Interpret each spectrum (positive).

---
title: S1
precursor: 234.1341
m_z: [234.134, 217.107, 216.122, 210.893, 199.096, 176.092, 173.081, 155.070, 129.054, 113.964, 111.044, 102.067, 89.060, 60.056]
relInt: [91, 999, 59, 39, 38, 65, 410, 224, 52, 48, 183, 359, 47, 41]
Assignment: Likely Lactone G (AA-DEG), O=C1CCCCC(=O)OCCOCCO1 or a close isomer (C10H16O5, [M+NH4]+). Retention time: 1.0 min.
Annotated peaks: 89.060 = C4H9O2+ | 111.044 = C6H7O2+ | 129.054 = C6H9O3+ | 155.070 = C8H11O3+ loss of C2H9NO2 | 173.081 = C8H13O4+ loss of C2H7NO | 176.092 = C7H14NO4+ loss of C3H6O | 216.122 = C10H18NO4+ loss of H2O | 217.107 = C10H17O5+ loss of NH3 | 234.134 = C10H20NO5+ (precursor)
Chance of each structure for C10H16O5 [M+NH4]+: Lactone G (AA-DEG), O=C1CCCCC(=O)OCCOCCO1, p=0.41 | none of these, p=0.59

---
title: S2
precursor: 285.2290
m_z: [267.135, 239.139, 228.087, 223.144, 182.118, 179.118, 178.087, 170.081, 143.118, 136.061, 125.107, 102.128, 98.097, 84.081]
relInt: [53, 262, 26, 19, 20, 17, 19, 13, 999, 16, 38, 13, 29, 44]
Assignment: Possibly a dimer of the ion at 143.118. Small ions: 143.118 C7H15N2O+. Ranked ion formulas (unconfirmed): C14H29N4O2+ (score 0.18, explains 51%). Retention time: 1.1 min.

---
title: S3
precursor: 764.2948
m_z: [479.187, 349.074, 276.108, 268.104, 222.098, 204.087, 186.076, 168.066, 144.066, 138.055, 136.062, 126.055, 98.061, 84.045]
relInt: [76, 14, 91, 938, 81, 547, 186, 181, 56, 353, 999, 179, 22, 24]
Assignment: Tentative composition C28H50N3O21+. Retention time: 2.2 min.

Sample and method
Organism listed for the study: Cyanobacteria
Mass spectrometer: Q Exactive
Preparation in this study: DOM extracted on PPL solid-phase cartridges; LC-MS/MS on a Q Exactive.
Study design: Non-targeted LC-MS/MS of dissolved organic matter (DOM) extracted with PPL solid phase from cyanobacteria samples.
Extract: PPL solid phase extraction
Material: dissolved organic matter PPL extract
Data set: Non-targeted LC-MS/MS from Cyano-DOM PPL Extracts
